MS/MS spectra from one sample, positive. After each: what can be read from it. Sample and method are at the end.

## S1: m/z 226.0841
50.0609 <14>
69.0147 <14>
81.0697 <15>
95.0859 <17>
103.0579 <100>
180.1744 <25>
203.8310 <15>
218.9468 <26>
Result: Best ion formula, uncertain: C9H17KNO3+. This ion alone may not settle the call. Eluted at 47 s. Collision energy 30.

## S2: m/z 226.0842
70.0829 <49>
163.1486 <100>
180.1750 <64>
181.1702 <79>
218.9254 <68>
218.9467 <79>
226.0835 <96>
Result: The ion is C9H17KNO3+. This ion alone may not settle the call. Eluted at 43 s. Collision energy 30.

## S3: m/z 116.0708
70.0653 <100> C4H8N+ loss of CH2O2
74.0962 <9>
116.0708 <28> C5H10NO2+ precursor
Result: Ion C5H10NO2+, likely [M+H]+ of C5H9NO2; structure open. Eluted at 43 s. Collision energy 30.
Ranked candidates for C5H9NO2 [M+H]+: 36% Proline, O=C(O)C1CCCN1; 3% Allylglycine, C=CCC(N)C(=O)O; 61% none of these

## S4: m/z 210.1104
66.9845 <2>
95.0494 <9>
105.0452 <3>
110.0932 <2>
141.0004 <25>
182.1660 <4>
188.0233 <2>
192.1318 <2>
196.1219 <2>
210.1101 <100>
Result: The ion is C9H17NNaO3+. This ion alone may not settle the call. Eluted at 44 s. Collision energy 30.

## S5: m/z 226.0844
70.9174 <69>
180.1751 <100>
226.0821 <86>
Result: The ion is C9H17KNO3+. This ion alone may not settle the call. Eluted at 50 s. Collision energy 30.

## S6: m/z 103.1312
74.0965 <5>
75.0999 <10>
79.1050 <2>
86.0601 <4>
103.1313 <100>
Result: The ion is C6H16N+. What was isolated is the M+1 isotope of that ion. Eluted at 50 s. Collision energy 30.

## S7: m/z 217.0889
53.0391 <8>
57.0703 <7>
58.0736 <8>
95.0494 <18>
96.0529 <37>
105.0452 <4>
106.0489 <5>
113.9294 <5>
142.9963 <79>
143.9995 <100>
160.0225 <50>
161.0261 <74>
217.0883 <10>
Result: Probably not a sample metabolite as such: magnesium adduct ion, MgC4H16N3O4Na+. Eluted at 49 s. Collision energy 30.

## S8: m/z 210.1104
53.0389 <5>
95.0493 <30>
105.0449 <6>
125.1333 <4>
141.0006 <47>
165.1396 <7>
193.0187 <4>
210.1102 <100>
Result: Best ion formula, uncertain: C9H17NNaO3+. This ion alone may not settle the call. Eluted at 51 s. Collision energy 30.

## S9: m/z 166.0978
120.0809 <18>
124.0872 <100> C6H10N3+ loss of C2H2O
125.0716 <9> C6H9N2O+ loss of C2H3N
166.0981 <40> C8H12N3O+ precursor
Result: Ion C8H12N3O+, likely [M+H]+ of C8H11N3O; structure open. Eluted at 42 s. Collision energy 30.

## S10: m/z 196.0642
81.0701 <13> C6H9+
84.0445 <15> C4H6NO+
95.0857 <17>
196.0646 <100> C6H14NO4S+ precursor
Result: Ion C6H14NO4S+, likely [M+H]+ of C6H13NO4S; structure open. This scan alone may not settle the call. The spectrum may be mixed. Eluted at 53 s. Collision energy 30.
Ranked candidates for C6H13NO4S [M+H]+: 10% MES, O=S(=O)(O)CCN1CCOCC1; 90% none of these

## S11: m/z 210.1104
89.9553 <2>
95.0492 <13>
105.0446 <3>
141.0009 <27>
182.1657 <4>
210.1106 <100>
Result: Best ion formula, uncertain: C9H17NNaO3+. This ion alone may not settle the call. Eluted at 47 s. Collision energy 30.

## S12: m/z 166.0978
120.0810 <16>
124.0871 <100> C6H10N3+ loss of C2H2O
125.0710 <8> C6H9N2O+ loss of C2H3N
166.0980 <40> C8H12N3O+ precursor
Result: Ion C8H12N3O+, likely [M+H]+ of C8H11N3O; structure open. Eluted at 46 s. Collision energy 30.

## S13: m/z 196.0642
81.0701 <12> C6H9+
84.0446 <12> C4H6NO+
95.0856 <13>
196.0645 <100> C6H14NO4S+ precursor
Result: Best ion formula, uncertain: C6H14NO4S+. This scan alone may not settle the call. The spectrum may be mixed. Eluted at 43 s. Collision energy 30.

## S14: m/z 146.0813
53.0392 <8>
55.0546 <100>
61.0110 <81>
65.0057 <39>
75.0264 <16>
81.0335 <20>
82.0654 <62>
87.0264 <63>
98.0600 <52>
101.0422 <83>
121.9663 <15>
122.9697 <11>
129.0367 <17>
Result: Tentatively N-Isobutyrylglycine, CC(C)C(=O)NCC(=O)O or a related isomer (C6H11NO3, [M+H]+). The spectrum may be mixed. Eluted at 51 s. Collision energy 30.

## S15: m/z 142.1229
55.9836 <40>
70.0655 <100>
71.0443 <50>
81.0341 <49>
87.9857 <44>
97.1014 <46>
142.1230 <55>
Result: The ion is C8H16NO+. Eluted at 50 s. Collision energy 30.

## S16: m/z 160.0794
53.0390 <23> C4H5+
61.0110 <10> C2H5S+ loss of C5H9NO
65.0058 <11> CH5OS+ loss of C6H9N
67.0545 <17> C5H7+ loss of C2H7NOS
69.0701 <18> C5H9+ loss of C2H5NOS
77.0389 <9> C6H5+ loss of CH9NOS
79.0544 <8> C6H7+ loss of CH7NOS
95.0493 <100> C6H7O+ loss of CH7NS
96.0810 <63> C6H10N+ loss of CH4OS
105.0450 <41>
115.0576 <10> C6H11S+ loss of CH3NO
142.9963 <65>
160.0789 <50> C7H14NOS+ precursor
Result: Tentatively 6-methylsulfinylhexanenitrile, C[S+]([O-])CCCCCC#N or a related isomer (C7H13NOS, [M+H]+). Eluted at 48 s. Collision energy 30.
Ranked candidates for C7H13NOS [M+H]+: 37% 6-methylsulfinylhexanenitrile, C[S+]([O-])CCCCCC#N; 7% 6-(methylthio)hexanenitrile oxide, CSCCCCCC#[N+][O-]; 56% none of these

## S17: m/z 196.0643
81.0700 <12> C6H9+
84.0446 <19> C4H6NO+
95.0856 <19>
196.0645 <100> C6H14NO4S+ precursor
Result: Best ion formula, uncertain: C6H14NO4S+. This scan alone may not settle the call. The spectrum may be mixed. Eluted at 46 s. Collision energy 30.

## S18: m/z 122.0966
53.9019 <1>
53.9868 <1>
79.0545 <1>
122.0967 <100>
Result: The ion is C8H12N+. Eluted at 47 s. Collision energy 30.

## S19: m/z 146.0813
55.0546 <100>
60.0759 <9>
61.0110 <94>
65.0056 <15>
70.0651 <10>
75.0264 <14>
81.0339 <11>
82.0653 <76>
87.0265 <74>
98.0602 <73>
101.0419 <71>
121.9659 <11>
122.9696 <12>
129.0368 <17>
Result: Tentatively N-Isobutyrylglycine, CC(C)C(=O)NCC(=O)O or a related isomer (C6H11NO3, [M+H]+). The spectrum may be mixed. Eluted at 44 s. Collision energy 30.

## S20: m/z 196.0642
81.0699 <13> C6H9+
84.0447 <19> C4H6NO+
95.0858 <15>
196.0645 <100> C6H14NO4S+ precursor
Result: [M+H]+ of C6H13NO4S, probably MES, O=S(=O)(O)CCN1CCOCC1. This scan alone may not settle the call. The spectrum may be mixed. Eluted at 50 s. Collision energy 30.
Ranked candidates for C6H13NO4S [M+H]+: 88% MES, O=S(=O)(O)CCN1CCOCC1; 12% none of these

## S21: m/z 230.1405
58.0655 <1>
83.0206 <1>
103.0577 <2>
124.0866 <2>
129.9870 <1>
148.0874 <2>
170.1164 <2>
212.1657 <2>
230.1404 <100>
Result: The ion is C12H16N5+. This scan alone may not settle the call. Eluted at 47 s. Collision energy 30.

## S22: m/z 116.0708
70.0653 <100> C4H8N+ loss of CH2O2
74.0965 <4>
116.0708 <21> C5H10NO2+ precursor
Result: Ion C5H10NO2+, likely [M+H]+ of C5H9NO2; structure open. Eluted at 50 s. Collision energy 30.
Ranked candidates for C5H9NO2 [M+H]+: 36% Proline, O=C(O)C1CCCN1; 64% none of these

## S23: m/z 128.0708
82.0652 <24> C5H8N+ loss of CH2O2
100.0760 <21> C5H10NO+ loss of CO
110.0601 <21> C6H8NO+ loss of H2O
123.1461 <18>
128.0710 <100> C6H10NO2+ precursor
Result: Ion C6H10NO2+, likely [M+H]+ of C6H9NO2; structure open. Eluted at 43 s. Collision energy 30.
Ranked candidates for C6H9NO2 [M+H]+: 6% 2-hydroxyimino-5-methylcyclopentan-1-one, CC1CCC(=NO)C1=O; 4% 8-oxa-3-azabicyclo[3.2.1]octan-2-one, O=C1NCC2CCC1O2; 3% 3-hydroxy-3,5-dimethyl-1H-pyrrol-2-one, CC1=CC(C)(O)C(=O)N1; 87% none of these

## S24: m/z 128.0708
82.0655 <78> C5H8N+ loss of CH2O2
83.0859 <22>
128.0708 <100> C6H10NO2+ precursor
Result: The ion is C6H10NO2+. This scan alone may not settle the call. Eluted at 47 s. Collision energy 30.

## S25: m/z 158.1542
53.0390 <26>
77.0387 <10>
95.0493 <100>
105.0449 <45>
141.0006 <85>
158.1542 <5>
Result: Best ion formula, uncertain: C9H20NO+. This spectrum alone may not be enough to confirm it. Much of the strong signal is not assigned to this ion. The spectrum may be mixed. Eluted at 42 s. Collision energy 30.

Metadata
Source: Arabidopsis thaliana
Mass spectrometer: Thermo Q Exactive HF hybrid Orbitrap
Sample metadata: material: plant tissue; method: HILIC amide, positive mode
Title: Arabidopsis Nit1 knockout metabolomics
Repository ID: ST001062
